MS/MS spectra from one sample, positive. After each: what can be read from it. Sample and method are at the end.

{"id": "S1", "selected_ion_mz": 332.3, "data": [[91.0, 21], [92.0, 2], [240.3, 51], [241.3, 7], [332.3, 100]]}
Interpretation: Composition C23H42N+; not identified further. This scan alone may not settle the call. Elutes at 2.5 min. Energy setting: 15.

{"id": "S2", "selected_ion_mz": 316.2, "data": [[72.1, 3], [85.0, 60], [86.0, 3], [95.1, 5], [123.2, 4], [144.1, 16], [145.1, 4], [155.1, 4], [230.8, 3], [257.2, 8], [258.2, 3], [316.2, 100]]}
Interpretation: Best ion formula, uncertain: C17H34NO4+. The call may need more than this one scan. Elutes at 2.5 min. Energy setting: 15.

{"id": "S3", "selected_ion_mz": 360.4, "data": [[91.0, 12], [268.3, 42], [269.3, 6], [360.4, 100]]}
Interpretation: Cetalkonium, CCCCCCCCCCCCCCCC[N+](C)(C)Cc1ccccc1 or a close isomer (C25H46N, [M]+). This scan alone may not settle the call. Elutes at 2.5 min. Energy setting: 15.
Candidates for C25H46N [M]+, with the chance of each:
- Cetalkonium, CCCCCCCCCCCCCCCC[N+](C)(C)Cc1ccccc1, p=90%
- other, p=10%

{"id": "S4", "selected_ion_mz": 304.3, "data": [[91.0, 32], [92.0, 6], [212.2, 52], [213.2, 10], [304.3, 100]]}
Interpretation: Composition C21H38N+; not identified further. This scan alone may not settle the call. Elutes at 2.5 min. Energy setting: 15.

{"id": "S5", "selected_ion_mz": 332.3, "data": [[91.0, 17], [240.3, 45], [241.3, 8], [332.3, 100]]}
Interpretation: Composition C23H42N+; not identified further. This scan alone may not settle the call. Elutes at 2.5 min. Energy setting: 15.

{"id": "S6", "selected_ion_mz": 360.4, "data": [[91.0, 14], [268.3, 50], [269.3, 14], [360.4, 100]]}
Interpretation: Cetalkonium, CCCCCCCCCCCCCCCC[N+](C)(C)Cc1ccccc1 or a close isomer (C25H46N, [M]+). This scan alone may not settle the call. Elutes at 2.5 min. Energy setting: 15.
Candidates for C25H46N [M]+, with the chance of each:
- Cetalkonium, CCCCCCCCCCCCCCCC[N+](C)(C)Cc1ccccc1, p=90%
- other, p=10%

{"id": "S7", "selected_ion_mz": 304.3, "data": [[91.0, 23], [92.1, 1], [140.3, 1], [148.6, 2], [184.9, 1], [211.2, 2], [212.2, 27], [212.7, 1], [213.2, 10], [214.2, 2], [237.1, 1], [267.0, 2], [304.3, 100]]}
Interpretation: Composition C21H38N+; not identified further. This scan alone may not settle the call. Elutes at 2.5 min. Energy setting: 15.

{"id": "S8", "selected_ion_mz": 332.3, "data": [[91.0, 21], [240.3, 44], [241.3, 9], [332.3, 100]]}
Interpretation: Composition C23H42N+; not identified further. This scan alone may not settle the call. Elutes at 2.5 min. Energy setting: 15.

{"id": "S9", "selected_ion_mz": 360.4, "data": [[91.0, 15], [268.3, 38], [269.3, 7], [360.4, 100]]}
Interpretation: Cetalkonium, CCCCCCCCCCCCCCCC[N+](C)(C)Cc1ccccc1 or a close isomer (C25H46N, [M]+). This scan alone may not settle the call. Elutes at 2.5 min. Energy setting: 15.
Candidates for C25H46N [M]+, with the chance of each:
- Cetalkonium, CCCCCCCCCCCCCCCC[N+](C)(C)Cc1ccccc1, p=90%
- other, p=10%

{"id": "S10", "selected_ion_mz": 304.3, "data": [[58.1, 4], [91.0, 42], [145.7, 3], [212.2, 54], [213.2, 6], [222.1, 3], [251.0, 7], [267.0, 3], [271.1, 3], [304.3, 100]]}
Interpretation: Composition C21H38N+; not identified further. This scan alone may not settle the call. Elutes at 2.5 min. Energy setting: 15.

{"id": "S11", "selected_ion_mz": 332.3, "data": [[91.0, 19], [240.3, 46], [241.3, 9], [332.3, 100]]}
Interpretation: Composition C23H42N+; not identified further. This scan alone may not settle the call. Elutes at 2.5 min. Energy setting: 15.

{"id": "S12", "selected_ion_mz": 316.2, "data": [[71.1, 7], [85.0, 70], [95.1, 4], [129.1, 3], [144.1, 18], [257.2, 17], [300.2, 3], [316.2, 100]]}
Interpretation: Best ion formula, uncertain: C17H34NO4+. The call may need more than this one scan. Elutes at 2.5 min. Energy setting: 15.

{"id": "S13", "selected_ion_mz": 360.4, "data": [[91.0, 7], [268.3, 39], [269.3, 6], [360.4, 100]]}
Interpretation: Cetalkonium, CCCCCCCCCCCCCCCC[N+](C)(C)Cc1ccccc1 or a close isomer (C25H46N, [M]+). This scan alone may not settle the call. Elutes at 2.5 min. Energy setting: 15.
Candidates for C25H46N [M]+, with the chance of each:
- Cetalkonium, CCCCCCCCCCCCCCCC[N+](C)(C)Cc1ccccc1, p=90%
- other, p=10%

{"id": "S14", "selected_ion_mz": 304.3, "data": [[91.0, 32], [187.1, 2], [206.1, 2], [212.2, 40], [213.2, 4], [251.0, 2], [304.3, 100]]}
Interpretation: Composition C21H38N+; not identified further. This scan alone may not settle the call. Elutes at 2.5 min. Energy setting: 15.

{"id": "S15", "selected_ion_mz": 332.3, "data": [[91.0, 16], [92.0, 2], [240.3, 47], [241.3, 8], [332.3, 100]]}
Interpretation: Composition C23H42N+; not identified further. This scan alone may not settle the call. Elutes at 2.5 min. Energy setting: 15.

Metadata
MS platform: Waters SYNAPT G2-S
